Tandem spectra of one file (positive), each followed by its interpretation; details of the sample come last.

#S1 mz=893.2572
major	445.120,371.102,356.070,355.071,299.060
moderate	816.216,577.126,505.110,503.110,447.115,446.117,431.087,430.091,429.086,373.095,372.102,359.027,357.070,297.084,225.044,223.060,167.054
Likely siloxane background ion. This scan alone may not settle the call. Confidence 0.93. Eluted at 6.8 min.

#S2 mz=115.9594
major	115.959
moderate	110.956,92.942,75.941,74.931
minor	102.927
Likely inorganic or metal-containing ion. Confidence 0.80. Eluted at 7.1 min.

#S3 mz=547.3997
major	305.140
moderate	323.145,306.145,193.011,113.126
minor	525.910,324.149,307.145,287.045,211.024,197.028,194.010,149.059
Likely formula C33H54O6 ([M+H]+, ion C33H55O6+). Likely class: Benzene and substituted derivatives. Confidence 0.94. Eluted at 7.2 min.
Candidates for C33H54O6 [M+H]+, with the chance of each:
- Tris(2-ethylhexyl)trimellitate, CCCCC(CC)COC(=O)c1ccc(C(=O)OCC(CC)CCCC)c(C(=O)OCC(CC)CCCC)c1 (0.30)
- trioctyl benzene-1,2,4-tricarboxylate, CCCCCCCCOC(=O)c1ccc(C(=O)OCCCCCCCC)c(C(=O)OCCCCCCCC)c1 (0.14)
- tris(6-methylheptyl) benzene-1,2,4-tricarboxylate, CC(C)CCCCCOC(=O)c1ccc(C(=O)OCCCCCC(C)C)c(C(=O)OCCCCCC(C)C)c1 (0.09)
- trioctan-2-yl benzene-1,2,4-tricarboxylate, CCCCCCC(C)OC(=O)c1ccc(C(=O)OC(C)CCCCCC)c(C(=O)OC(C)CCCCCC)c1 (0.04)
- other (0.43)
Peak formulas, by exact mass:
- 193.011 C9H5O5+
- 211.024 C9H7O6+
- 305.140 C17H21O5+
- 323.145 C17H23O6+

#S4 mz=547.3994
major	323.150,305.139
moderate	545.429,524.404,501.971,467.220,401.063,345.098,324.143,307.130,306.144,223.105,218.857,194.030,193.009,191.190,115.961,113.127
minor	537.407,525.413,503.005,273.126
Tentatively Tris(2-ethylhexyl)trimellitate, CCCCC(CC)COC(=O)c1ccc(C(=O)OCC(CC)CCCC)c(C(=O)OCC(CC)CCCC)c1 or a related isomer (C33H54O6, [M+H]+). Confidence 0.55. Eluted at 7.2 min.
Candidates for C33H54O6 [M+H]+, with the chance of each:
- Tris(2-ethylhexyl)trimellitate, CCCCC(CC)COC(=O)c1ccc(C(=O)OCC(CC)CCCC)c(C(=O)OCC(CC)CCCC)c1 (0.38)
- trioctyl benzene-1,2,4-tricarboxylate, CCCCCCCCOC(=O)c1ccc(C(=O)OCCCCCCCC)c(C(=O)OCCCCCCCC)c1 (0.23)
- CCCCCC(C)COC(=O)c1ccc(C(=O)OCCC(C)CCCC)c(C(=O)OCCCCC(C)CC)c1 (0.04)
- trioctan-2-yl benzene-1,2,4-tricarboxylate, CCCCCCC(C)OC(=O)c1ccc(C(=O)OC(C)CCCCCC)c(C(=O)OC(C)CCCCCC)c1 (0.04)
- other (0.31)
Peak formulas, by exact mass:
- 273.126 C20H17O+
- 305.139 C17H21O5+
- 323.150 C17H23O6+

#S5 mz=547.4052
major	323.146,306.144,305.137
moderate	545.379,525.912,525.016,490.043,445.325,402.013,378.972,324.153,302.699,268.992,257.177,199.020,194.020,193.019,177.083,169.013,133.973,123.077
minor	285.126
Likely formula C33H54O6 ([M+H]+, ion C33H55O6+). This scan alone may not settle the call. Confidence 0.82. Eluted at 7.2 min.
Candidates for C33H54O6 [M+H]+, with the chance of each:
- Tris(2-ethylhexyl)trimellitate, CCCCC(CC)COC(=O)c1ccc(C(=O)OCC(CC)CCCC)c(C(=O)OCC(CC)CCCC)c1 (0.35)
- trioctyl benzene-1,2,4-tricarboxylate, CCCCCCCCOC(=O)c1ccc(C(=O)OCCCCCCCC)c(C(=O)OCCCCCCCC)c1 (0.20)
- CCCCCC(C)COC(=O)c1ccc(C(=O)OCCC(C)CCCC)c(C(=O)OCCCCC(C)CC)c1 (0.04)
- trioctan-2-yl benzene-1,2,4-tricarboxylate, CCCCCCC(C)OC(=O)c1ccc(C(=O)OC(C)CCCCCC)c(C(=O)OC(C)CCCCCC)c1 (0.03)
- other (0.38)
Peak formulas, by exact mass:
- 169.013 C7H5O5+
- 305.137 C17H21O5+
- 323.146 C17H23O6+
- 445.325 C28H45O4+

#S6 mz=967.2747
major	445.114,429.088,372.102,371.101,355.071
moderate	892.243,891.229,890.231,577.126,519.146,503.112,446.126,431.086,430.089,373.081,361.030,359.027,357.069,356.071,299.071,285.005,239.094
Likely siloxane background ion. This scan alone may not settle the call. Confidence 0.93. Eluted at 7.3 min.

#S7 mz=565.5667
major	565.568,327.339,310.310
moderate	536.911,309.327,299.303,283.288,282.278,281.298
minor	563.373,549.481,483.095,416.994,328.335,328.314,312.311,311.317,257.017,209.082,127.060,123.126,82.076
Best ion formula, uncertain: C36H73N2O2+. Confidence 0.58. Eluted at 7.3 min.
Candidates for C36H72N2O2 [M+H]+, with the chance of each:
- N-[2-(hexadecanoylamino)ethyl]octadecanamide, CCCCCCCCCCCCCCCCCC(=O)NCCNC(=O)CCCCCCCCCCCCCCC (0.39)
- N-[4-(hexadecanoylamino)butyl]hexadecanamide, CCCCCCCCCCCCCCCC(=O)NCCCCNC(=O)CCCCCCCCCCCCCCC (0.08)
- other (0.53)
Peak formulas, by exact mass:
- 282.278 C18H36NO+
- 299.303 C18H39N2O+
- 309.327 C20H41N2+
- 310.310 C20H40NO+
- 327.339 C20H43N2O+
- 565.568 C36H73N2O2+ (precursor)

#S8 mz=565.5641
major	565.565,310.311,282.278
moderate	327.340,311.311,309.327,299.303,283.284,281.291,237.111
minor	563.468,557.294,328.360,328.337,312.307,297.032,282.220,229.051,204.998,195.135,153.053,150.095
[M+H]+ of C36H72N2O2; probably N-[2-(hexadecanoylamino)ethyl]octadecanamide, CCCCCCCCCCCCCCCCCC(=O)NCCNC(=O)CCCCCCCCCCCCCCC or a near isomer. Confidence 0.72. Eluted at 7.3 min.
Candidates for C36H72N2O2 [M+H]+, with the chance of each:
- N-[2-(hexadecanoylamino)ethyl]octadecanamide, CCCCCCCCCCCCCCCCCC(=O)NCCNC(=O)CCCCCCCCCCCCCCC (0.72)
- other (0.28)
Peak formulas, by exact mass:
- 281.291 C18H37N2+
- 282.278 C18H36NO+
- 299.303 C18H39N2O+
- 309.327 C20H41N2+
- 310.311 C20H40NO+
- 565.565 C36H73N2O2+ (precursor)

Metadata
Sample origin: Homo sapiens
Mass spectrometer: maXis
Run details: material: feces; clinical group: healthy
Project: DrugMetabolism
